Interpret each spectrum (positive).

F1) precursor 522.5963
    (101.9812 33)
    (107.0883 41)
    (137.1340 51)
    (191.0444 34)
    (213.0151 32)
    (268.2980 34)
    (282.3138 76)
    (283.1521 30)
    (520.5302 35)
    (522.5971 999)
Ion formula probably C36H76N+. RT = 12.1 min

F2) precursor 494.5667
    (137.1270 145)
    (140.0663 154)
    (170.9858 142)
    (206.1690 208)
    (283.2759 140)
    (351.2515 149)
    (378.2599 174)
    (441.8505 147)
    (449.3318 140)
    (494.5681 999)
Ion formula probably C34H72N+. This scan alone may not settle the call. Much of the strong signal is not assigned to this ion. RT = 8.5 min

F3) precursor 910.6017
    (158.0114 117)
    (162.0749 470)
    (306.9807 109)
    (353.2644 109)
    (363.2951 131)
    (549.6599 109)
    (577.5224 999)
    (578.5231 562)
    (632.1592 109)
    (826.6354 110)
Ion formula probably C46H89NO14P+. RT = 8.6 min.
Chance of each structure for C46H88NO14P [M+H]+: CCCCCCC=CCCCCCCCCCC(=O)OCC(COP(=O)(O)OCC(CO)OC1OC(CO)C(O)C(O)C1N)OC(=O)CCCCCCCCCCCCCCC (0.15) | not listed (0.85)
Fragment ions: 578.5231: C33H73NO4P+ | 577.5224: C37H69O4+ | 162.0749: C6H12NO4+ | 158.0114: C6H7O3P+•

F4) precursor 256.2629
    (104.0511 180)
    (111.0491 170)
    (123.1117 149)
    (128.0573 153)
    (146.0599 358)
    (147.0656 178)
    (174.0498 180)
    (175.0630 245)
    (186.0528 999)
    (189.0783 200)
Ion formula probably C16H34NO+. This spectrum alone may not be enough to confirm it. Much of the strong signal is not assigned to this ion. RT = 10.2 min

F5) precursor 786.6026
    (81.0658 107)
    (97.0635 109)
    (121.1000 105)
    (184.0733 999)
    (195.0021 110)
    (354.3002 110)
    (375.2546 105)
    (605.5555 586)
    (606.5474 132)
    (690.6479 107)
Ion formula probably C44H85NO8P+. Class: Glycerophospholipids. RT = 8.8 min.
Fragment ions: 606.5474: C38H72NO4+ | 605.5555: C42H71NO+• | 354.3002: C21H40NO3+ | 184.0733: C5H15NO4P+ | 121.1000: C9H13+ | 97.0635: C6H9O+

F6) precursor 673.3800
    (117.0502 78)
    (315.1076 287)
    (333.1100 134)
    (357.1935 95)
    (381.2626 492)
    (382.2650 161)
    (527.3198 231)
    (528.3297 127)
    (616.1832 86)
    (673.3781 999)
Ion formula probably C32H58NaO13+. This scan alone may not settle the call. RT = 7.0 min.
Chance of each structure for C32H58O13 [M+Na]+: Rha-Rha-C10-C10, CCCCCCCC(CC(=O)O)OC(=O)CC(CCCCCCC)OC1OC(C)C(O)C(O)C1OC1OC(C)C(O)C(O)C1O (0.31) | CCCCCCCC(CC(=O)O)OC(=O)CC(CCCCCCC)OC1OC(C)C(O)C(OC2OC(C)C(O)C(O)C2O)C1O (0.06) | not listed (0.63)
Fragment ions: 673.3781: C32H58NaO13+ precursor | 315.1076: C14H19O8+

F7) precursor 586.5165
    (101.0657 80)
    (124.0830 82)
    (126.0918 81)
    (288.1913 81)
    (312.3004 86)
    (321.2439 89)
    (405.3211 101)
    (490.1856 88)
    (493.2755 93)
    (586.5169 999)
Composition C36H69NNaO3+; not identified further. Another ion of the same compound would help confirm this. RT = 9.8 min

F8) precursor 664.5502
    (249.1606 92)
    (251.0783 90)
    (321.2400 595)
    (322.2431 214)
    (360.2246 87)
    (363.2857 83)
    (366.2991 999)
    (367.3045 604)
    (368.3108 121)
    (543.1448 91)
Ion formula probably C40H74NO6+. This scan alone may not settle the call. RT = 7.8 min.
Fragment ions: 366.2991: C22H40NO3+ | 321.2400: C20H33O3+

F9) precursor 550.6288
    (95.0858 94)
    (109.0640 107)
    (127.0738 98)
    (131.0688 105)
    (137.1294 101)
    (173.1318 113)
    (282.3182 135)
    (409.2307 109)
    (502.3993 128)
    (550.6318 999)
Ion formula probably C38H80N+. RT = 10.1 min

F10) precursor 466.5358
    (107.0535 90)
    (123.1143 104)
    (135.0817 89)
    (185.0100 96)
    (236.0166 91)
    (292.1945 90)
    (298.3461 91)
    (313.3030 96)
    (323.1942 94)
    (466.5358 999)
Ion formula probably C32H68N+. This scan alone may not settle the call. RT = 9.0 min

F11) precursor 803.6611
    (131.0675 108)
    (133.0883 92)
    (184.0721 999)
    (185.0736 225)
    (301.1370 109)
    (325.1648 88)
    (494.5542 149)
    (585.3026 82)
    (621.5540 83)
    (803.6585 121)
Ion formula probably C45H92N2O7P+. RT = 9.3 min.
Fragment ions: 803.6585: C45H92N2O7P+ precursor | 184.0721: C5H15NO4P+

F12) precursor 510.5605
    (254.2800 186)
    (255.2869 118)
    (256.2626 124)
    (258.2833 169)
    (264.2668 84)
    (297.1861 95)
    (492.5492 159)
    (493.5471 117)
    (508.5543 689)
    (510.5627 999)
Ion formula probably C34H72NO+. This scan alone may not settle the call. RT = 11.9 min

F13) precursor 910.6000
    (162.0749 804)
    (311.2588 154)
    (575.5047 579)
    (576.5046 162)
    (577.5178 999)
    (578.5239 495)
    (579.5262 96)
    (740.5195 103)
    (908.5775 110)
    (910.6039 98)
Ion formula probably C46H89NO14P+. RT = 9.0 min.
Chance of each structure for C46H88NO14P [M+H]+: CCCCCCC=CCCCCCCCCCC(=O)OCC(COP(=O)(O)OCC(CO)OC1OC(CO)C(O)C(O)C1N)OC(=O)CCCCCCCCCCCCCCC (0.37) | not listed (0.63)
Fragment ions: 910.6039: C46H89NO14P+ precursor | 577.5178: C37H69O4+ | 575.5047: C37H67O4+ | 311.2588: C19H35O3+ | 162.0749: C6H12NO4+

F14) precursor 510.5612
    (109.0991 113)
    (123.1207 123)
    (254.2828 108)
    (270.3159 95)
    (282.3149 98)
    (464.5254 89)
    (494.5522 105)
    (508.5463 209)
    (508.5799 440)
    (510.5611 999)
Ion formula probably C34H72NO+. This scan alone may not settle the call. RT = 11.4 min

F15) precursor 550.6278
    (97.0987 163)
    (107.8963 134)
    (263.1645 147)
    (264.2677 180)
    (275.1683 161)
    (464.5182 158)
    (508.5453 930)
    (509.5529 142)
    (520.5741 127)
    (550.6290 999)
Ion formula probably C38H80N+. Much of the strong signal is not assigned to this ion. RT = 12.7 min

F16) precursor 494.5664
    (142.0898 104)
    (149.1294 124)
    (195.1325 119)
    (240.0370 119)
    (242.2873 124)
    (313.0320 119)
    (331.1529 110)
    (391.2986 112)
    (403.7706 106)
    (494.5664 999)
Ion formula probably C34H72N+. Much of the strong signal is not assigned to this ion. RT = 8.5 min

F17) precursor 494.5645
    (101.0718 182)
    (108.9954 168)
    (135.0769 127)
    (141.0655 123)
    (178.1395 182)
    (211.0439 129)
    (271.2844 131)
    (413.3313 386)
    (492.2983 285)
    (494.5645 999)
Ion formula probably C34H72N+. This scan alone may not settle the call. Much of the strong signal is not assigned to this ion. RT = 8.2 min

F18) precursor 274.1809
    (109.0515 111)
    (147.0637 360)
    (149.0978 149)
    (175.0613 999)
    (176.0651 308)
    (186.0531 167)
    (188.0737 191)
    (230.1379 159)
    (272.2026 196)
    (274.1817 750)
Likely formula C17H23NO2 ([M+H]+, ion C17H24NO2+). RT = 10.0 min

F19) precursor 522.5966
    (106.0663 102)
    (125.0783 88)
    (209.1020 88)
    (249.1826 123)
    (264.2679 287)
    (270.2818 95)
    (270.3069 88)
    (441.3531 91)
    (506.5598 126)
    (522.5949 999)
Ion formula probably C36H76N+. RT = 9.5 min

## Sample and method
Sample origin: Pseudomonas aeruginosa
Instrument: maXis
Treatment: bicarbonate
Strain: PAO1
Project: Bicarbonate and Pseudomonas 3D
Keywords: 3D Microbial culture
MassIVE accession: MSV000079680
